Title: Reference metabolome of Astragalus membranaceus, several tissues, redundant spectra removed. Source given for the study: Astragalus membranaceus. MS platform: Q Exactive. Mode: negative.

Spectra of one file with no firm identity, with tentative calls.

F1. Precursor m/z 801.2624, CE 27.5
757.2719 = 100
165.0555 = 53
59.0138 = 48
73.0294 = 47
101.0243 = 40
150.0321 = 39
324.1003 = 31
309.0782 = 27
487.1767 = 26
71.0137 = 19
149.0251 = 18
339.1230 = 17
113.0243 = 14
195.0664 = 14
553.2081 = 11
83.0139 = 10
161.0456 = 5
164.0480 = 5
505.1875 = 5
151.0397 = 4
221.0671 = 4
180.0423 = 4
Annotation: Small ions: 113.0243 C5H5O3-, 101.0243 C4H5O3-, 83.0139 C4H3O2-, 73.0294 C3H5O2-, 71.0137 C3H3O2-, 59.0138 C2H3O2-.

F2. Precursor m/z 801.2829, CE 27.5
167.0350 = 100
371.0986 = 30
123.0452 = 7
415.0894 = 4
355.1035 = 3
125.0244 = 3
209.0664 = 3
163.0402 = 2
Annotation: Ion formula probably C36H49O20-. Confidence 0.78.
Peak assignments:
123.0452: C7H7O2-
167.0350: C8H7O4-
371.0986: C16H19O10-

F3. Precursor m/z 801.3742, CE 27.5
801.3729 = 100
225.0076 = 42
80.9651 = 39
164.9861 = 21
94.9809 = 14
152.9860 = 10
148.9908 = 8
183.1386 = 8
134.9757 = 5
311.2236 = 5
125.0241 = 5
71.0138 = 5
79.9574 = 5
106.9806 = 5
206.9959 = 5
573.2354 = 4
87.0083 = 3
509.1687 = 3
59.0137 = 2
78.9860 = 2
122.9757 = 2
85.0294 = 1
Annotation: Ion formula probably C39H61O15S-. Confidence 0.58.
Structure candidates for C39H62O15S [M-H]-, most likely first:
0.19 CC1CCC2(OC1)OC1CC3C4CC=C5CC(OC6OC(CO)C(OC7OC(C)C(O)C(OS(=O)(=O)O)C7O)C(O)C6O)CCC5(C)C4CCC3(C)C1C2C
0.15 CC1CCC2(OC1)OC1CC3C4CC=C5CC(OC6OC(COC7OC(C)C(O)C(OS(=O)(=O)O)C7O)C(O)C(O)C6O)CCC5(C)C4CCC3(C)C1C2C
0.04 CC1CCC2(OC1)OC1CC3C4CC=C5CC(OS(=O)(=O)O)CC(OC6OC(C)C(O)C(O)C6OC6OC(C)C(O)C(O)C6O)C5(C)C4CCC3(C)C1C2C
0.62 not listed
Peak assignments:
59.0137: C2H3O2-
71.0138: C3H3O2-
78.9860: CH3O2S-
80.9651: HO3S-
87.0083: C3H3O3-
94.9809: CH3O3S-
106.9806: C2H3O3S-
122.9757: C2H3O4S-
125.0241: C6H5O3-
134.9757: C3H3O4S-
148.9908: C4H5O4S-
152.9860: C3H5O5S-
164.9861: C4H5O5S-
183.1386: C11H19O2-
225.0076: C6H9O7S-
311.2236: C18H31O4-
509.1687: C24H29O12-
801.3729: C39H61O15S- precursor

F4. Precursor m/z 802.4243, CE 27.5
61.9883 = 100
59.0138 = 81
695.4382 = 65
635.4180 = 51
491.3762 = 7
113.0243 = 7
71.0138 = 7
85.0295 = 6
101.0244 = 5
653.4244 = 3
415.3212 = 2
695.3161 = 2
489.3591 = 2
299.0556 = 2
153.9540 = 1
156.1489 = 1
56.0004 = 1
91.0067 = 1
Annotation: Small ions: 113.0243 C5H5O3-, 85.0295 C4H5O2-, 71.0138 C3H3O2-, 59.0138 C2H3O2-.

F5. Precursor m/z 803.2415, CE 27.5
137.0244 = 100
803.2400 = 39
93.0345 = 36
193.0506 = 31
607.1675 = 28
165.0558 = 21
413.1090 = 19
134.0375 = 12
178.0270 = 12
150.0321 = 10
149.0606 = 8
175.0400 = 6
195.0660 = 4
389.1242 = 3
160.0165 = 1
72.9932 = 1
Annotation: Ion C38H43O19-, likely [M-H]- of C38H44O19; structure open. Confidence 0.79.
Peak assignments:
93.0345: C6H5O-
134.0375: C8H6O2-•
137.0244: C7H5O3-
149.0606: C9H9O2-
150.0321: C8H6O3-•
165.0558: C9H9O3-
175.0400: C10H7O3-
178.0270: C9H6O4-•
193.0506: C10H9O4-
413.1090: C18H21O11-
607.1675: C28H31O15-
803.2400: C38H43O19- precursor

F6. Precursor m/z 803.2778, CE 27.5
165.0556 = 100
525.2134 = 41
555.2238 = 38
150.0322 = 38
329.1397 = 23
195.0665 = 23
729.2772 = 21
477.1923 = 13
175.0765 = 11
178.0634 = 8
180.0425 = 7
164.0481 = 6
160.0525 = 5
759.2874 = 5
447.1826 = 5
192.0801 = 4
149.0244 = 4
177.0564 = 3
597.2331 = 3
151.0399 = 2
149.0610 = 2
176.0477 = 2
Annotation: Ion C39H47O18-, likely [M-H]- of C39H48O18; structure open. Confidence 0.85.
Peak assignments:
150.0322: C8H6O3-•
165.0556: C9H9O3-
175.0765: C11H11O2-
195.0665: C10H11O4-
329.1397: C19H21O5-
447.1826: C27H27O6-
477.1923: C28H29O7-
525.2134: C29H33O9-
555.2238: C30H35O10-
729.2772: C37H45O15-
759.2874: C38H47O16-

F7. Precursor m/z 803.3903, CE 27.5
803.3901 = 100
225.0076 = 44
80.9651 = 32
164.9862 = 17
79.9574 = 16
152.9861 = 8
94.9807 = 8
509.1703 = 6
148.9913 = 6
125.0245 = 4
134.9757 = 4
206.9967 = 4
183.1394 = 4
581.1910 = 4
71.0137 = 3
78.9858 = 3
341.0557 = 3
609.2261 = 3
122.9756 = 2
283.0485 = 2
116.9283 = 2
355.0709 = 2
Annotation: Small ions: 125.0245 C6H5O3-, 71.0137 C3H3O2-.

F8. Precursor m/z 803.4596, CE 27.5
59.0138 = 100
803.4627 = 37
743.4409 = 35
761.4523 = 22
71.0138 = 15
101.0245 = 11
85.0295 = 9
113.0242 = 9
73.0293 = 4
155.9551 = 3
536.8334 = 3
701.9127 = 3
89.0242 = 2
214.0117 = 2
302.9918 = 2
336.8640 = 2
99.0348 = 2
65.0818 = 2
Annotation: Ion formula probably C44H67O13-. Confidence 0.90.
Peak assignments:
59.0138: C2H3O2-
71.0138: C3H3O2-
85.0295: C4H5O2-
101.0245: C4H5O3-
113.0242: C5H5O3-
743.4409: C42H63O11-
761.4523: C42H65O12-
803.4627: C44H67O13- precursor

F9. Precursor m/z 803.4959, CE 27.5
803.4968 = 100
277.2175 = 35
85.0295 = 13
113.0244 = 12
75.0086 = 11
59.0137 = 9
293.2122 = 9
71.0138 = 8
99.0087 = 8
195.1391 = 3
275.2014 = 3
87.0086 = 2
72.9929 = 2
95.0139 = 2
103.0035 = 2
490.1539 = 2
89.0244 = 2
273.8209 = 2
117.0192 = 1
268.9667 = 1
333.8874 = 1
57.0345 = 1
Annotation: Ion formula probably C45H71O12-. Confidence 0.58.
Peak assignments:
59.0137: C2H3O2-
71.0138: C3H3O2-
72.9929: C2HO3-
75.0086: C2H3O3-
85.0295: C4H5O2-
87.0086: C3H3O3-
89.0244: C3H5O3-
95.0139: C5H3O2-
99.0087: C4H3O3-
103.0035: C3H3O4-
113.0244: C5H5O3-
117.0192: C4H5O4-
195.1391: C12H19O2-
275.2014: C18H27O2-
277.2175: C18H29O2-
293.2122: C18H29O3-
803.4968: C45H71O12- precursor

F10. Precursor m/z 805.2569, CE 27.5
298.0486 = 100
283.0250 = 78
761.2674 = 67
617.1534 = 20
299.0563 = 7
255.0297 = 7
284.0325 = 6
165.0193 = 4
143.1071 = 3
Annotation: Ion formula probably C38H45O19-. Confidence 0.69.
Peak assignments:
165.0193: C8H5O4-
298.0486: C16H10O6-•
299.0563: C16H11O6-
617.1534: C29H29O15-
761.2674: C37H45O17-

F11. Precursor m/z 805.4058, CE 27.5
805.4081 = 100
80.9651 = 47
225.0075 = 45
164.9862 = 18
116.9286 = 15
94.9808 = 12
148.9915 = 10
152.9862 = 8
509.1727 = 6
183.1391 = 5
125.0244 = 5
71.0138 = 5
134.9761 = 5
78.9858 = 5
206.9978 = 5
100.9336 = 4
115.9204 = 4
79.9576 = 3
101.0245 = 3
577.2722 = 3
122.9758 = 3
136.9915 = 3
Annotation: Small ions: 125.0244 C6H5O3-, 101.0245 C4H5O3-, 71.0138 C3H3O2-.

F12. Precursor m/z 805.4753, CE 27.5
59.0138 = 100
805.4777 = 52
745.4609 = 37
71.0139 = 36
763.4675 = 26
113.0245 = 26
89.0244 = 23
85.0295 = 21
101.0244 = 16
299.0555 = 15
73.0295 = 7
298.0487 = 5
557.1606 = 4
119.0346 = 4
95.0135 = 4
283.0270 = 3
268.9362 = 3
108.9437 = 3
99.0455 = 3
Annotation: Ion formula probably C44H69O13-. Confidence 0.79.
Peak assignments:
59.0138: C2H3O2-
71.0139: C3H3O2-
73.0295: C3H5O2-
85.0295: C4H5O2-
89.0244: C3H5O3-
101.0244: C4H5O3-
113.0245: C5H5O3-
763.4675: C42H67O12-
805.4777: C44H69O13- precursor

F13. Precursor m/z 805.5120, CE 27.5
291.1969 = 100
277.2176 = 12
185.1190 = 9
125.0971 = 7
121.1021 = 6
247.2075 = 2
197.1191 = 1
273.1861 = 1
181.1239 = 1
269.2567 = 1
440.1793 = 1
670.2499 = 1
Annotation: Small ions: 125.0971 C8H13O-, 121.1021 C9H13-.

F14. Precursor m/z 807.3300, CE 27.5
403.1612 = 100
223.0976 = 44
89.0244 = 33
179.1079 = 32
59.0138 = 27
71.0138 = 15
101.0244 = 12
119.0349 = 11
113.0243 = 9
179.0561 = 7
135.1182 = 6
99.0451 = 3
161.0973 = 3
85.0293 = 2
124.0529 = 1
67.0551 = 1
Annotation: The ion at 403.1612 would be the monomer if this is a proton-bound dimer. Small ions: 135.1182 C10H15-, 113.0243 C5H5O3-, 101.0244 C4H5O3-, 89.0244 C3H5O3-, 71.0138 C3H3O2-, 59.0138 C2H3O2-. Often a marker: 89.0244 (lactate); isomers are possible.

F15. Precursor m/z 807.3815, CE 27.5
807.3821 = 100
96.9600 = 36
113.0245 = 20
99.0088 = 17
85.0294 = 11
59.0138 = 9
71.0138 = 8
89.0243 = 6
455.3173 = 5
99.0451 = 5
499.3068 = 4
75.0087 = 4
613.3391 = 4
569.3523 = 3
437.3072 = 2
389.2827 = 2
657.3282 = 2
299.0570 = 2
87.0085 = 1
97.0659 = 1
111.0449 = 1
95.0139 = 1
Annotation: Ion C41H59O16-, likely [M-H]- of C41H60O16; structure open. Confidence 0.93.
Peak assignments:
59.0138: C2H3O2-
71.0138: C3H3O2-
75.0087: C2H3O3-
85.0294: C4H5O2-
87.0085: C3H3O3-
89.0243: C3H5O3-
99.0088: C4H3O3-
99.0451: C5H7O2-
113.0245: C5H5O3-
299.0570: C16H11O6-
437.3072: C29H41O3-
455.3173: C29H43O4-
499.3068: C30H43O6-
613.3391: C35H49O9-
657.3282: C36H49O11-
807.3821: C41H59O16- precursor
